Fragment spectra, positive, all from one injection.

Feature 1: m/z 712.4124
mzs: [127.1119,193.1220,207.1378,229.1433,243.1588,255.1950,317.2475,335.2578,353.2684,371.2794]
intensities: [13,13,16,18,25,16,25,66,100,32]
ann: ["C8H15O+","C12H17O2+","C13H19O2+","C12H21O4+","C13H23O4+","C15H27O3+","C21H33O2+","C21H35O3+","C21H37O4+","C21H39O5+"]
Call: Ion C33H62NO15+, likely [M+NH4]+ of C33H58O15; structure open. Confidence 0.78. Observed at 5.2 min.

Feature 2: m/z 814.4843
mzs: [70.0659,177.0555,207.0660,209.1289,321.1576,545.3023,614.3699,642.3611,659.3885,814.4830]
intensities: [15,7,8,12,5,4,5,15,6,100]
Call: Fragments with one fitting formula: 70.0659 C4H8N+. No confident formula. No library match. Observed at 5.1 min.

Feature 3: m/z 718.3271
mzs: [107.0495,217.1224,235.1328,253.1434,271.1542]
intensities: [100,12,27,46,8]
ann: ["C7H7O+","C14H17O2+","C14H19O3+","C14H21O4+","C14H23O5+"]
Call: Ion formula probably C33H52NO16+. This scan alone may not settle the call. Confidence 0.68. Observed at 5.2 min.

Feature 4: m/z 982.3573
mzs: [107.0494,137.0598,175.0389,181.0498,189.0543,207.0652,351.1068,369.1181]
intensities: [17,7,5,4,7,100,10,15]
ann: ["C7H7O+","C8H9O2+","C10H7O3+",null,"C11H9O3+","C11H11O4+","C17H19O8+","C17H21O9+"]
Call: Ion formula probably C45H60NO23+. Confidence 0.63. Observed at 5.0 min.

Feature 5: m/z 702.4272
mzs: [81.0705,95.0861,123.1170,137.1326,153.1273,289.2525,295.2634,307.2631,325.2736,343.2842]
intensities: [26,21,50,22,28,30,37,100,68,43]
ann: ["C6H9+","C7H11+","C9H15+","C10H17+","C10H17O+","C20H33O+","C19H35O2+","C20H35O2+","C20H37O3+","C20H39O4+"]
Call: Ion formula probably C32H64NO15+. Another ion of the same compound would help confirm this. Confidence 0.56. Observed at 4.8 min.

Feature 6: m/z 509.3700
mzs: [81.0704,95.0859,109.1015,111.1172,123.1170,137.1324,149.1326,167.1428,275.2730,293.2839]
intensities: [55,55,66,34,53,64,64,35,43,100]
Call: Fragments with one fitting formula: 149.1326 C11H17+, 137.1324 C10H17+, 123.1170 C9H15+, 111.1172 C8H15+, 109.1015 C8H13+, 95.0859 C7H11+, 81.0704 C6H9+. Formula candidates: C26H53O9+ (score 0.23, explains 92%); C27H49N4O5+ (score 0.18, explains 100%). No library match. Observed at 5.2 min.

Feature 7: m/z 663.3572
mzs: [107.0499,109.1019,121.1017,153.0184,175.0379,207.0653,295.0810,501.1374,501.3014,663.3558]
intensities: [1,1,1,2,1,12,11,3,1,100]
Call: Fragments with one fitting formula: 121.1017 C9H13+, 109.1019 C8H13+, 107.0499 C7H7O+. No confident formula. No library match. Observed at 5.0 min.

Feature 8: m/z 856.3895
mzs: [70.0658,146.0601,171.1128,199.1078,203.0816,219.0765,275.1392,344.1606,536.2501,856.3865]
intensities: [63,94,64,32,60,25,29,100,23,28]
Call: Fragments with one fitting formula: 70.0658 C4H8N+. No confident formula. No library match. Observed at 5.0 min.

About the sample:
Sample origin: Vanilla planifolia
Instrument: Orbitrap Fusion
Study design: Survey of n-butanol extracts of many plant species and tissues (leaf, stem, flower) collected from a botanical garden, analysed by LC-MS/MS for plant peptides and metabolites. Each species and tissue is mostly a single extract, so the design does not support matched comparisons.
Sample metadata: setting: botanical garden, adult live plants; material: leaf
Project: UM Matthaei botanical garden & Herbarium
Keywords: Plant peptides
Accession: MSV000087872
